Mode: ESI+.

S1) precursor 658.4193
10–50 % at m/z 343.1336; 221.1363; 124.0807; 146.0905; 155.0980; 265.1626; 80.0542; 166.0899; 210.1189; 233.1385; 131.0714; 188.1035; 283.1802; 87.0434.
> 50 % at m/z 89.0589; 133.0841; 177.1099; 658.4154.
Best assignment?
Small ions: 89.0589 C4H9O2+, 87.0434 C4H7O2+. No formula scored well. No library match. RT = 5.1 min

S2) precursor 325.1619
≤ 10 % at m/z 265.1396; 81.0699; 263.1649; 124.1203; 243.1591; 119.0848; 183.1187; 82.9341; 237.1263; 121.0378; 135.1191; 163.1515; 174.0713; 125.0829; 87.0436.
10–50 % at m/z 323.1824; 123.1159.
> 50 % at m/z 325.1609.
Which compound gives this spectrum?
Best ion formula, uncertain: C15H26NaO6+. This scan alone may not settle the call. RT = 5.1 min.
Annotated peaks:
81.0699 C6H9+
87.0436 C4H7O2+
119.0848 C9H11+
123.1159 C9H15+
243.1591 C13H23O4+ loss of C2H3NaO2
265.1396 C13H22NaO4+ loss of C2H4O2
325.1609 C15H26NaO6+ precursor

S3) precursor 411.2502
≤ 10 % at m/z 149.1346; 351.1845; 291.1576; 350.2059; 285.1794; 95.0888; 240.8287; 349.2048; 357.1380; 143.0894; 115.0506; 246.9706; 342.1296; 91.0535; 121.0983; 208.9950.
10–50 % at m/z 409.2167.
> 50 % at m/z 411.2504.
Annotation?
Best ion formula, uncertain: C24H36NaO4+. RT = 5.2 min

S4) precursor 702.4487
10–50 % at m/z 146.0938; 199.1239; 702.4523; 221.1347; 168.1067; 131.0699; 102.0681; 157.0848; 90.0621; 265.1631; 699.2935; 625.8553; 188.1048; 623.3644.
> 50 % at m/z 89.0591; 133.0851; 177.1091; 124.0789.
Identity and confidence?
Small ions: 89.0591 C4H9O2+. No formula scored well. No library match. RT = 5.1 min

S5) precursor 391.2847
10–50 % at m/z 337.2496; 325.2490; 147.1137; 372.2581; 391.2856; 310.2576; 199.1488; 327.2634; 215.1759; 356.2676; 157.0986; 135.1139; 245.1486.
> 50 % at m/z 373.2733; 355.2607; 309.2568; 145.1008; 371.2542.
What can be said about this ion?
Likely 12-Ketolithocholic acid, CC(CCC(=O)O)C1CCC2C3CCC4CC(O)CCC4(C)C3CC(=O)C12C or a close isomer (C24H38O4, [M+H]+). Likely class: Steroids and steroid derivatives. This scan alone may not settle the call. RT = 5.2 min.
Chance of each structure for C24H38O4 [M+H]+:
36% 12-Ketolithocholic acid, CC(CCC(=O)O)C1CCC2C3CCC4CC(O)CCC4(C)C3CC(=O)C12C
20% 3beta-Hydroxy-11-oxo-5beta-cholan-24-oic Acid, CC(CCC(=O)O)C1CCC2C3CCC4CC(O)CCC4(C)C3C(=O)CC12C
7% CC(CCC(=O)O)C1CCC2C3CCC4CCCCC4(C)C3C(=O)C(O)C12C
7% 7beta-Hydroxy-12-oxo-5beta-cholan-24-oic Acid, CC(CCC(=O)O)C1CCC2C3C(O)CC4CCCCC4(C)C3CC(=O)C12C
5% 3a,7k-chenodeoxy-cholic-acid, CC(CCC(=O)O)C1CCC2C3C(=O)CC4CC(O)CCC4(C)C3CCC12C
25% none of these
Annotated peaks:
145.1008 C11H13+
199.1488 C15H19+ loss of C9H20O4
309.2568 C23H33+ loss of CH6O4
355.2607 C24H35O2+ loss of 2 H2O
373.2733 C24H37O3+ loss of H2O
391.2856 C24H39O4+ precursor

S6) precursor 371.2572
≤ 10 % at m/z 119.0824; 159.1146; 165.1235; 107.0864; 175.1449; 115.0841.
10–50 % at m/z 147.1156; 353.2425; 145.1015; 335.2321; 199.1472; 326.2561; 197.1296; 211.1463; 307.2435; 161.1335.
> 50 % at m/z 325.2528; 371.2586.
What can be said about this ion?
Composition C24H35O3+; not identified further. This scan alone may not settle the call. RT = 5.2 min.
Annotated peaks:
145.1015 C11H13+
147.1156 C11H15+
199.1472 C15H19+ loss of C9H16O3
211.1463 C16H19+ loss of C8H16O3
325.2528 C23H33O+ loss of CH2O2
371.2586 C24H35O3+ precursor

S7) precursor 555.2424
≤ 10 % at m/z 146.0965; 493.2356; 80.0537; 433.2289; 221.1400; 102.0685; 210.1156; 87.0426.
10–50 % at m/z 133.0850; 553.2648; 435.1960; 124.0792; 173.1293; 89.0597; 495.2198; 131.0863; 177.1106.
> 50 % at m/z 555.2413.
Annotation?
Best ion formula, uncertain: C25H40NaO12+. This scan alone may not settle the call. RT = 5.2 min

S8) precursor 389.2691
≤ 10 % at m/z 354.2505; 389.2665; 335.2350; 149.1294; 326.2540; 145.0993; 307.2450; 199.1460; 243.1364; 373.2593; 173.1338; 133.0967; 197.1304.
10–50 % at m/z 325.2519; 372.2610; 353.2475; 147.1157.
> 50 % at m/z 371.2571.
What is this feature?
Tentatively 3,12-Diketocholanic acid, CC(CCC(=O)O)C1CCC2C3CCC4CC(=O)CCC4(C)C3CC(=O)C12C or a related isomer (C24H36O4, [M+H]+). Likely class: Steroids and steroid derivatives. RT = 5.3 min.
Chance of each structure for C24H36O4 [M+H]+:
32% 3,12-Diketocholanic acid, CC(CCC(=O)O)C1CCC2C3CCC4CC(=O)CCC4(C)C3CC(=O)C12C
5% 7,12-Dioxo-5beta-cholan-24-oic acid, CC(CCC(=O)O)C1CCC2C3C(=O)CC4CCCCC4(C)C3CC(=O)C12C
63% none of these
Annotated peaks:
147.1157 C11H15+
325.2519 C23H33O+ loss of CH2O2 + H2O
335.2350 C24H31O+ loss of 3 H2O
353.2475 C24H33O2+ loss of 2 H2O
371.2571 C24H35O3+ loss of H2O
389.2665 C24H37O4+ precursor

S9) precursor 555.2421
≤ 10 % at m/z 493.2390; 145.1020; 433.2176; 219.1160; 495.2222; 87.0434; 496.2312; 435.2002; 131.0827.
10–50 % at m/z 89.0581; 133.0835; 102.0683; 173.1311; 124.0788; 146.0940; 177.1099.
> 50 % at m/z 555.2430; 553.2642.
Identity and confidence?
Best ion formula, uncertain: C25H40NaO12+. This scan alone may not settle the call. RT = 5.2 min

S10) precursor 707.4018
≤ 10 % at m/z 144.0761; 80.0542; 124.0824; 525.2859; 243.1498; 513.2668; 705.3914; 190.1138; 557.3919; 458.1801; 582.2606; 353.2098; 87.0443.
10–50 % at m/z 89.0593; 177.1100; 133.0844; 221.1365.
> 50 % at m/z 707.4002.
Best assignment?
Small ions: 144.0761 C5H10N3O2+, 89.0593 C4H9O2+, 87.0443 C4H7O2+. No formula scored well. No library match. RT = 5.1 min

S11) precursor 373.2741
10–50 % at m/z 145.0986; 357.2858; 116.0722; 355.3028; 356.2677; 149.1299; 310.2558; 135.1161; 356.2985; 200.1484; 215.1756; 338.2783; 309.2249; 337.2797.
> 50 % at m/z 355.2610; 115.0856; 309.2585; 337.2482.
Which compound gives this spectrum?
Composition C24H37O3+; not identified further. RT = 5.2 min

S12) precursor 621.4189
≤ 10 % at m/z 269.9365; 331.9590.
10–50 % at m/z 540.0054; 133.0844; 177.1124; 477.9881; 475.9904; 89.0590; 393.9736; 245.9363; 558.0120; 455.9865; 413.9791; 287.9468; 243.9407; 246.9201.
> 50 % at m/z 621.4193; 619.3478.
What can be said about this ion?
Best ion formula, uncertain: C30H62NaO11+. Some main peaks are unassigned, so the spectrum may be mixed. RT = 5.1 min

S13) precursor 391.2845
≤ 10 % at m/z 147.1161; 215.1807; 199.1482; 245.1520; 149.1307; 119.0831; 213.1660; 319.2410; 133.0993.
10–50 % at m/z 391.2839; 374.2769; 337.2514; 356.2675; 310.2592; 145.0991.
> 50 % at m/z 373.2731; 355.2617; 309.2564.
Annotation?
[M+H]+ of C24H38O4; best candidate, uncertain: 12-Ketolithocholic acid, CC(CCC(=O)O)C1CCC2C3CCC4CC(O)CCC4(C)C3CC(=O)C12C. Likely class: Steroids and steroid derivatives. RT = 5.2 min.
Chance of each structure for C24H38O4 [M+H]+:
60% 12-Ketolithocholic acid, CC(CCC(=O)O)C1CCC2C3CCC4CC(O)CCC4(C)C3CC(=O)C12C
7% CC(CCC(=O)O)C1CCC2C3CCC4CCCCC4(C)C3C(=O)C(O)C12C
4% 3beta-Hydroxy-11-oxo-5beta-cholan-24-oic Acid, CC(CCC(=O)O)C1CCC2C3CCC4CC(O)CCC4(C)C3C(=O)CC12C
4% 3a,7k-chenodeoxy-cholic-acid, CC(CCC(=O)O)C1CCC2C3C(=O)CC4CC(O)CCC4(C)C3CCC12C
4% 7beta-Hydroxy-12-oxo-5beta-cholan-24-oic Acid, CC(CCC(=O)O)C1CCC2C3C(O)CC4CCCCC4(C)C3CC(=O)C12C
21% none of these
Annotated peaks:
147.1161 C11H15+
199.1482 C15H19+ loss of C9H20O4
245.1520 C16H21O2+ loss of C8H18O2
309.2564 C23H33+ loss of CH6O4
319.2410 C24H31+ loss of H8O4
337.2514 C24H33O+ loss of 3 H2O
355.2617 C24H35O2+ loss of 2 H2O
373.2731 C24H37O3+ loss of H2O
391.2839 C24H39O4+ precursor

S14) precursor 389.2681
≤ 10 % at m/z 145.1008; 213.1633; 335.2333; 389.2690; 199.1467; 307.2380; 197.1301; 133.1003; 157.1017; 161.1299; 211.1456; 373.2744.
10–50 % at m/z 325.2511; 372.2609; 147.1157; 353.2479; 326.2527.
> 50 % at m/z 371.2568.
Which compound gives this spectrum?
Composition C24H37O4+; not identified further. Likely class: Steroids and steroid derivatives. RT = 5.2 min.
Annotated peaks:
133.1003 C10H13+
145.1008 C11H13+
147.1157 C11H15+
199.1467 C15H19+ loss of C9H18O4
213.1633 C16H21+ loss of C8H16O4
325.2511 C23H33O+ loss of CH2O2 + H2O
353.2479 C24H33O2+ loss of 2 H2O
371.2568 C24H35O3+ loss of H2O
389.2690 C24H37O4+ precursor

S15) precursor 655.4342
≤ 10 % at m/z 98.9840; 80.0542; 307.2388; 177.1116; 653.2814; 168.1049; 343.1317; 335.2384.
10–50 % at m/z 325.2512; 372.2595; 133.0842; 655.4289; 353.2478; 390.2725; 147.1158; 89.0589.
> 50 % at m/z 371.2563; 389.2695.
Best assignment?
Small ions: 147.1158 C11H15+, 89.0589 C4H9O2+. No formula scored well. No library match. RT = 5.2 min

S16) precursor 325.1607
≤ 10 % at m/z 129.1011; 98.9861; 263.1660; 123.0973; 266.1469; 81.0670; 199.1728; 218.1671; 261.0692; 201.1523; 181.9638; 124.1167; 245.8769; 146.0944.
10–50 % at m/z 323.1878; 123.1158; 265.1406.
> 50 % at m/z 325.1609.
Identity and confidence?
Neutral losses: C2H4O2 to 265.1406. Small ions: 123.1158 C9H15+. No formula scored well. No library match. RT = 5.1 min

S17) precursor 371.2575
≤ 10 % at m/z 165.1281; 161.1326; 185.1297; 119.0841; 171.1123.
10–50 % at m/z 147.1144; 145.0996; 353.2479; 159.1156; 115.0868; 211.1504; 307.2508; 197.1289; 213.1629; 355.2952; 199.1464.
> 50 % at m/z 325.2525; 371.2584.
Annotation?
Composition C24H35O3+; not identified further. This scan alone may not settle the call. RT = 5.2 min.
Annotated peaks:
159.1156 C12H15+
161.1326 C12H17+
165.1281 C11H17O+
213.1629 C16H21+ loss of C8H14O3
325.2525 C23H33O+ loss of CH2O2
353.2479 C24H33O2+ loss of H2O
371.2584 C24H35O3+ precursor

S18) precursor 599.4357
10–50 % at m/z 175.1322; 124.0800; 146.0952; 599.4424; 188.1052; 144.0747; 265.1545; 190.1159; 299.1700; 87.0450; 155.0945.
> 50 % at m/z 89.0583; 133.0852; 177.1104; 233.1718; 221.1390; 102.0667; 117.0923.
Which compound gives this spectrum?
Composition C30H63O11+; not identified further. This scan alone may not settle the call. RT = 5.1 min

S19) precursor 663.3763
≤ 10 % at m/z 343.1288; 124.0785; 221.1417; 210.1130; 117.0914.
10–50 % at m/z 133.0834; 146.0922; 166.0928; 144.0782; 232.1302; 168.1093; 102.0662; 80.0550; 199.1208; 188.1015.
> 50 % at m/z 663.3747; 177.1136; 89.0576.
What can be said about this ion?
Small ions: 117.0914 C6H13O2+. No formula scored well. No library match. RT = 5.1 min

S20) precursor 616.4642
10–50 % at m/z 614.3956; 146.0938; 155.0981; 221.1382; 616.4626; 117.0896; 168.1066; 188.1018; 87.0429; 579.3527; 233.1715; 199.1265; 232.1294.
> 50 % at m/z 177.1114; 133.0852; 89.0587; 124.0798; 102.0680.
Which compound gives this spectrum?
Best ion formula, uncertain: C30H66NO11+. RT = 5.1 min.
Chance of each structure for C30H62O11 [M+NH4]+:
14% CCCCCCCCCCOCCOCCOCCOCCOCCOCCOCCOCCOCCOCCO
86% none of these
Annotated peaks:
87.0429 C4H7O2+
89.0587 C4H9O2+
133.0852 C6H13O3+
616.4626 C30H66NO11+ precursor

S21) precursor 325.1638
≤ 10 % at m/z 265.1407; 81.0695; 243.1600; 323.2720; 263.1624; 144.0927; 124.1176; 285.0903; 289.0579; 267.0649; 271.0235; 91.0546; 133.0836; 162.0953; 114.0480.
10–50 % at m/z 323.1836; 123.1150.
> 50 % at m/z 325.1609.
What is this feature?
Best ion formula, uncertain: C15H26NaO6+. This scan alone may not settle the call. RT = 5.1 min.
Annotated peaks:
81.0695 C6H9+
91.0546 C7H7+
243.1600 C13H23O4+ loss of C2H3NaO2
263.1624 C14H24NaO3+ loss of CH2O3
265.1407 C13H22NaO4+ loss of C2H4O2
325.1609 C15H26NaO6+ precursor

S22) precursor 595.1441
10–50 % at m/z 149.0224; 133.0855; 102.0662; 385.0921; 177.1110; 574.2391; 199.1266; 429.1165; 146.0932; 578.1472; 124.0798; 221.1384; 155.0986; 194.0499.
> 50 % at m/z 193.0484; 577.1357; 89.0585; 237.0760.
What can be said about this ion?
Tentatively O=C(O)c1ccc(C(=O)OCCOC(=O)c2ccc(C(=O)OCCOC(=O)c3ccc(C(=O)OCCO)cc3)cc2)cc1 or a related isomer (C30H26O13, [M+H]+). Likely class: Carboxylic acids and derivatives. RT = 5.2 min.
Chance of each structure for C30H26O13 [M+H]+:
32% O=C(O)c1ccc(C(=O)OCCOC(=O)c2ccc(C(=O)OCCOC(=O)c3ccc(C(=O)OCCO)cc3)cc2)cc1
68% none of these
Annotated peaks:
89.0585 C4H9O2+
133.0855 C6H13O3+
149.0224 C8H5O3+
193.0484 C10H9O4+
237.0760 C12H13O5+
385.0921 C20H17O8+
429.1165 C22H21O9+ loss of C8H6O4
577.1357 C30H25O12+ loss of H2O

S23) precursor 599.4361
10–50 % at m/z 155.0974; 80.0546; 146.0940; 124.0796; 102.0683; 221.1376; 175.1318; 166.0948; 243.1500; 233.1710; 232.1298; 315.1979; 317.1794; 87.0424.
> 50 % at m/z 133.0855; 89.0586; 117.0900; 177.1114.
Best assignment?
Ion C30H63O11+, likely [M+H]+ of C30H62O11; structure open. RT = 5.1 min.
Annotated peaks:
89.0586 C4H9O2+
117.0900 C6H13O2+
133.0855 C6H13O3+
175.1318 C9H19O3+

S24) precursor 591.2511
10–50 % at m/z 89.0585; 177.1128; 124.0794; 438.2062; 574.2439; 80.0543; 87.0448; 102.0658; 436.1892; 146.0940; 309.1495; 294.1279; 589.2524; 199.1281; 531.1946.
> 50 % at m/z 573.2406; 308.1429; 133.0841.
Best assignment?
Ion C33H36FN2O7+, likely [M+H]+ of C33H35FN2O7; structure open. This scan alone may not settle the call. RT = 5.2 min.
Annotated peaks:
87.0448 C4H7O2+
531.1946 C30H28FN2O6+ loss of C3H8O
573.2406 C33H34FN2O6+ loss of H2O

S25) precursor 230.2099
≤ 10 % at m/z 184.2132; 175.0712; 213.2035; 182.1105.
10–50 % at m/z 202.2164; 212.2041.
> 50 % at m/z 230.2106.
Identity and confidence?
Best ion formula, uncertain: C13H28NO2+. This scan alone may not settle the call. RT = 5.3 min

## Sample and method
Sample origin: Homo sapiens
Instrument: maXis
Study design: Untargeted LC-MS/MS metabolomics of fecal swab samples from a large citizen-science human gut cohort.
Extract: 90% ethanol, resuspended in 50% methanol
Material: feces
Clinical group: unhealthy (not otherwise specified)
Data set: AmericanGut3K dataset
Accession: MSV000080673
